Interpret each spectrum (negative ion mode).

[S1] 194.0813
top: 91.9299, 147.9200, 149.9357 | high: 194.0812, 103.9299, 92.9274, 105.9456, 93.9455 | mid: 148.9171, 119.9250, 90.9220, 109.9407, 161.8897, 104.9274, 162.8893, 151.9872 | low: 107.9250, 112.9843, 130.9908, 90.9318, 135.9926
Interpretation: Reads as inorganic or metal-containing ion. The spectrum may be mixed. RT 1527 s. CE 21.5.

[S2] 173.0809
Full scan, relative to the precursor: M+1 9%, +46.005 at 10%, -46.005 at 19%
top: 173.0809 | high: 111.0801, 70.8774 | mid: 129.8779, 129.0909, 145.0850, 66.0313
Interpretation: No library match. No confident formula. Mass differences fit CO to 145.0850, CO2 to 129.0909. RT 1525 s. CE 21.5.

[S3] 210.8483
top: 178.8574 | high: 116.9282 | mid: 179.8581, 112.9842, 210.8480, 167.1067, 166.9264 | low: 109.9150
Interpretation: Reads as inorganic or metal-containing ion. The spectrum may be mixed. RT 1527 s. CE 21.5.

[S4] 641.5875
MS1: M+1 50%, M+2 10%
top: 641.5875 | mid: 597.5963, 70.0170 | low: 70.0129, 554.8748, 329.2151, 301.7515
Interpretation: Best ion formula, uncertain: C43H77O3-. RT 1528 s. CE 21.5.

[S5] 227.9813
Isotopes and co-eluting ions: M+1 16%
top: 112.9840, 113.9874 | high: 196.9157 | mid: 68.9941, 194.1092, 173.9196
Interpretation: Reads as inorganic or metal-containing ion. RT 1528 s. CE 21.5.

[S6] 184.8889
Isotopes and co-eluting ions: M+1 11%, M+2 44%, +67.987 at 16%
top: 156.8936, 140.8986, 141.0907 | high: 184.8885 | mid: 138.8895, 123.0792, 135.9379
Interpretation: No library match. No confident formula. Mass differences fit CO to 156.8936, CO2 to 140.8986. RT 1525 s. CE 21.5.

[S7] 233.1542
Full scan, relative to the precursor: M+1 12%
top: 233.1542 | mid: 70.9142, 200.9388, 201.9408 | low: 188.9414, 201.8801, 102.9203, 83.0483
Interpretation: Reads as inorganic or metal-containing ion. This scan alone may not settle the call. RT 1526 s. CE 21.5.

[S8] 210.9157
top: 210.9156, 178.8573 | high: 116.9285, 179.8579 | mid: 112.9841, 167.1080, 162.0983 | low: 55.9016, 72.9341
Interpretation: Reads as inorganic or metal-containing ion. RT 1525 s. CE 21.5.

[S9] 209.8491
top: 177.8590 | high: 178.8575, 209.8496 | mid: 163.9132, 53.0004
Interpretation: Reads as inorganic or metal-containing ion. This scan alone may not settle the call. RT 1527 s. CE 21.5.

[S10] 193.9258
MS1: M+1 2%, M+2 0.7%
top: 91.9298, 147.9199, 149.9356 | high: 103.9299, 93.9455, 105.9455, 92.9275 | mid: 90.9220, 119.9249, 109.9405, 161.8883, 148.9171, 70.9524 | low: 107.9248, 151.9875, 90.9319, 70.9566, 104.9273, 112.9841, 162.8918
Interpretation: Reads as inorganic or metal-containing ion. RT 1529 s. CE 21.5.

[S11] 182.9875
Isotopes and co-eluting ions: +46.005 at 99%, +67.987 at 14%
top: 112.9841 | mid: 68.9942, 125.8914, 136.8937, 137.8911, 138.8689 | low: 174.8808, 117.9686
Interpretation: Reads as inorganic or metal-containing ion. RT 1528 s. CE 21.5.

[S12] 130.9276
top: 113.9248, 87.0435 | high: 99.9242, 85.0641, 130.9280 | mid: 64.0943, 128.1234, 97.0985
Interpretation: Reads as inorganic or metal-containing ion. The spectrum may be mixed. RT 1527 s. CE 21.5.

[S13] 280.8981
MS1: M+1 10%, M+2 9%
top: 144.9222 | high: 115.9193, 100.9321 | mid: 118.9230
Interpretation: Reads as inorganic or metal-containing ion. RT 1525 s. CE 21.5.

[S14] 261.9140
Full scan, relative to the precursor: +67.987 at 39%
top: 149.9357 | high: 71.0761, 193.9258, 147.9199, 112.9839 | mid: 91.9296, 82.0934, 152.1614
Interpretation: Reads as inorganic or metal-containing ion. RT 1528 s. CE 21.5.

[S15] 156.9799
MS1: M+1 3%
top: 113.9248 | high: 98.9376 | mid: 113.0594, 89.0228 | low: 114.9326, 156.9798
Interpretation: Reads as inorganic or metal-containing ion. RT 1528 s. CE 21.5.

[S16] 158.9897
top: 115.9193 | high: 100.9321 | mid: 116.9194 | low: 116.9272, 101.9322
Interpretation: Reads as inorganic or metal-containing ion. The spectrum may be mixed. RT 1528 s. CE 21.5.

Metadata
Source: Solanum lycopersicum
Instrument: Thermo Q Exactive Plus Orbitrap
Method: C30 reversed phase, negative mode
Treatment: control (no waterlogging)
Material: roots
Strain: Moneymaker
Extract: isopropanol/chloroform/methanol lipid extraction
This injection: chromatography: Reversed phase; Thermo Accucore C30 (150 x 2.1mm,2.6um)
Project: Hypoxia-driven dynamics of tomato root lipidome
